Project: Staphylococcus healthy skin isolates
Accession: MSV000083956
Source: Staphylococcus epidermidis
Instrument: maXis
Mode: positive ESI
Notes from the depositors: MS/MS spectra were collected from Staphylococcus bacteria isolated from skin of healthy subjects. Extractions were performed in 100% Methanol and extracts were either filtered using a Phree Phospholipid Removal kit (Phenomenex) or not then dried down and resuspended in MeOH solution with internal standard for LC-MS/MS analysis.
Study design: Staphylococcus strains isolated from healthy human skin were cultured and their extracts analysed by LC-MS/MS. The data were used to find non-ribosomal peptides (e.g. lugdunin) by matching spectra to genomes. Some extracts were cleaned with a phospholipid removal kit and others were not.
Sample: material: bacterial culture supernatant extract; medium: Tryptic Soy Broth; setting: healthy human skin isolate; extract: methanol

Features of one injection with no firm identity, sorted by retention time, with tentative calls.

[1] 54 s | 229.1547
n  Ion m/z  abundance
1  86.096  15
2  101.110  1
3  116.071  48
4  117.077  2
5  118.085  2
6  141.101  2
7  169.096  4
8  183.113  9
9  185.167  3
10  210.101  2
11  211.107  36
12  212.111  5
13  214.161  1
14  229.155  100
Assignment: Best ion formula, uncertain: C11H21N2O3+. Class: Carboxylic acids and derivatives. (p = 0.69).
Chance of each structure for C11H20N2O3 [M+H]+: H-Ile-Pro-OH, CCC(C)C(N)C(=O)N1CCCC1C(=O)O (13%) | Leucylproline, CC(C)CC(N)C(=O)N1CCCC1C(=O)O (11%) | not listed (76%)
Annotated peaks: 229.155 C11H21N2O3+ precursor | 183.113 C9H15N2O2+ (C2H6O lost) | 169.096 C8H13N2O2+ (C3H8O lost) | 141.101 C7H13N2O+ (C4H8O2 lost) | 118.085 C5H12NO2+ (C6H9NO lost) | 116.071 C5H10NO2+ (C6H11NO lost) | 86.096 C5H12N+ (C6H9NO3 lost)

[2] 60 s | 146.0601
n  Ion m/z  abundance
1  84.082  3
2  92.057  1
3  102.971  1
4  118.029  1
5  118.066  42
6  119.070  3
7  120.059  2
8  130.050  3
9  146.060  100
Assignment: Ion formula C9H8NO+; adduct and structure open. Class: Indoles and derivatives. This scan alone may not settle the call. (p = 0.97).
Annotated peaks: 146.060 C9H8NO+ precursor | 118.066 C8H8N+ (CO lost)

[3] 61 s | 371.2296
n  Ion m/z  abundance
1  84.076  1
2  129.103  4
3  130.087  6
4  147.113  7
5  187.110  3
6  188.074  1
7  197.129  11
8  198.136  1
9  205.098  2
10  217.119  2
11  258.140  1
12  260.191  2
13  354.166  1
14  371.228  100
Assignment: Best ion formula, uncertain: C17H31N4O5+. This scan alone may not settle the call. (p = 0.67).
Annotated peaks: 371.228 C17H31N4O5+ precursor | 217.119 C9H17N2O4+ (C8H14N2O lost) | 197.129 C10H17N2O2+ (C7H14N2O3 lost) | 147.113 C6H15N2O2+ | 130.087 C6H12NO2+ | 129.103 C6H13N2O+

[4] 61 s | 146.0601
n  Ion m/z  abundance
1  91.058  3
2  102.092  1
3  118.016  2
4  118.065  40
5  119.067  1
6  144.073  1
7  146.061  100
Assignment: Ion formula C9H8NO+; adduct and structure open. This scan alone may not settle the call. (p = 0.98).
Annotated peaks: 146.061 C9H8NO+ precursor | 118.065 C8H8N+ (CO lost)

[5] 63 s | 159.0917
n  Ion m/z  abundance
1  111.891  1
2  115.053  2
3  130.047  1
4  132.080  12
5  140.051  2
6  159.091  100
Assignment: C10H11N2+; most likely C10H10N2 as [M+H]+. No structure assigned. (p = 0.89).
Chance of each structure for C10H10N2 [M+H]+: 1,5-Naphthalenediamine, Nc1cccc2c(N)cccc12 (37%) | 3,7-diazatricyclo[4.2.2.22,5]dodeca-3,7,9,11-tetraene, C1=CC2N=CC1C1C=CC2C=N1 (6%) | 1,2,3,4-tetrahydroisoquinoline-3-carbonitrile, N#CC1Cc2ccccc2CN1 (4%) | not listed (53%)
Annotated peaks: 159.091 C10H11N2+ precursor | 132.080 C9H10N+ (HCN lost) | 115.053 C9H7+ (CH4N2 lost)

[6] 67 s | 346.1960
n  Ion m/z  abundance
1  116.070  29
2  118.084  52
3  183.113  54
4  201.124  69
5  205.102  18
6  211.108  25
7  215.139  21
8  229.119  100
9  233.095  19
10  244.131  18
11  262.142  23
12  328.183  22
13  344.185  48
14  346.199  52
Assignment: [M+H]+ of C15H27N3O6; a weak lead is Glu-Val-Val, CC(C)C(NC(=O)C(NC(=O)C(N)CCC(=O)O)C(C)C)C(=O)O or something close to it. (p = 0.51).
Chance of each structure for C15H27N3O6 [M+H]+: Glu-Val-Val, CC(C)C(NC(=O)C(NC(=O)C(N)CCC(=O)O)C(C)C)C(=O)O (36%) | not listed (64%)
Annotated peaks: 346.199 C15H28N3O6+ precursor | 328.183 C15H26N3O5+ (H2O lost) | 244.131 C10H18N3O4+ (C5H10O2 lost) | 229.119 C10H17N2O4+ (C5H11NO2 lost) | 215.139 C10H19N2O3+ (C5H9NO3 lost) | 211.108 C10H15N2O3+ (C5H13NO3 lost) | 201.124 C9H17N2O3+ (C6H11NO3 lost) | 183.113 C9H15N2O2+ (C6H13NO4 lost) | 118.084 C5H12NO2+ | 116.070 C5H10NO2+

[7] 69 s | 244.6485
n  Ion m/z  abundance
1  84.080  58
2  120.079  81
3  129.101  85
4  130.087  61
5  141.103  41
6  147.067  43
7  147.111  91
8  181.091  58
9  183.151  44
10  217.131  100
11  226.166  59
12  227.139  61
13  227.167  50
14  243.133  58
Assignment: No formula scored well. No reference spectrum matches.

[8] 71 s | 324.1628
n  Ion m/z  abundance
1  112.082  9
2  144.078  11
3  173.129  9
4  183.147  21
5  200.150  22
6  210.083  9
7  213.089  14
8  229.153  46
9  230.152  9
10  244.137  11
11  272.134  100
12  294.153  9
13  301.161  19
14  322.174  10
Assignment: Losses from the precursor: C2H8NO4P to 183.147. No formula scored well. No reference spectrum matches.

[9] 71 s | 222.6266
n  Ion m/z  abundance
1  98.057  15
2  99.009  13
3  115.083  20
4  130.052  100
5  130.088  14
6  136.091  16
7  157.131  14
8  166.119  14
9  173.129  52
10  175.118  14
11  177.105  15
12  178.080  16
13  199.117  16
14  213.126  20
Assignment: No formula scored well. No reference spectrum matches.

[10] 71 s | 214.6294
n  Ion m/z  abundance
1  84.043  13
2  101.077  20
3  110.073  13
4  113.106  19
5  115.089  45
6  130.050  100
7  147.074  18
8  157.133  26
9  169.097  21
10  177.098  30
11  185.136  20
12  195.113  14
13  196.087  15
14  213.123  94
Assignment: No formula scored well. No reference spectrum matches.

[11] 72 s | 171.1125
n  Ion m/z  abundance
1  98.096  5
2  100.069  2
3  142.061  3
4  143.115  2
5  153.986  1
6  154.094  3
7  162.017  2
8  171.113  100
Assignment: Best ion formula, uncertain: C8H15N2O2+.

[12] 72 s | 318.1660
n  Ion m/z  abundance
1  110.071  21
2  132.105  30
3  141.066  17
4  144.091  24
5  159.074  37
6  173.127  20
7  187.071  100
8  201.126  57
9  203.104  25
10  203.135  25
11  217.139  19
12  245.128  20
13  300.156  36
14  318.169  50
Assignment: Best ion formula, uncertain: C13H24N3O6+. This scan alone may not settle the call. (p = 0.73).
Chance of each structure for C13H23N3O6 [M+H]+: Glu-Gly-Ile, CCC(C)C(NC(=O)CNC(=O)C(N)CCC(=O)O)C(=O)O (11%) | Glu-Gly-Leu, CC(C)CC(NC(=O)CNC(=O)C(N)CCC(=O)O)C(=O)O (3%) | not listed (86%)
Annotated peaks: 318.169 C13H24N3O6+ precursor | 300.156 C13H22N3O5+ (H2O lost) | 203.104 C8H15N2O4+ (C5H9NO2 lost) | 187.071 C7H11N2O4+ (C6H13NO2 lost) | 173.127 C8H17N2O2+ (C5H7NO4 lost) | 141.066 C6H9N2O2+ (C7H15NO4 lost) | 110.071 C5H8N3+

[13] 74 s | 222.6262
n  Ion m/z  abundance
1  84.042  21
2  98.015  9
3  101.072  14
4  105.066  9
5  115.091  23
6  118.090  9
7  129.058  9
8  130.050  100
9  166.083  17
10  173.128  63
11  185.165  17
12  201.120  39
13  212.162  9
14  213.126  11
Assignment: No formula scored well. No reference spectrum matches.

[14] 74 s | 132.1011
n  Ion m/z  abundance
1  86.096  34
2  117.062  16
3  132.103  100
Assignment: C6H14NO2+; most likely C6H13NO2 as [M+H]+. No structure assigned. Class: Carboxylic acids and derivatives. This scan alone may not settle the call. (p = 0.89).
Chance of each structure for C6H13NO2 [M+H]+: Isoleucine, CCC(C)C(N)C(=O)O (30%) | Leucine, CC(C)CC(N)C(=O)O (4%) | not listed (66%)
Annotated peaks: 132.103 C6H14NO2+ precursor | 86.096 C5H12N+ (CH2O2 lost)

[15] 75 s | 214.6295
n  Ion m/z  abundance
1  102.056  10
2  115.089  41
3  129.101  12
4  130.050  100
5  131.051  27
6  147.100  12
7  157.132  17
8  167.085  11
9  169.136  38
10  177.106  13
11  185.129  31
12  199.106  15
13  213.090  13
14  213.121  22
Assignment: No formula scored well. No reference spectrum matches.
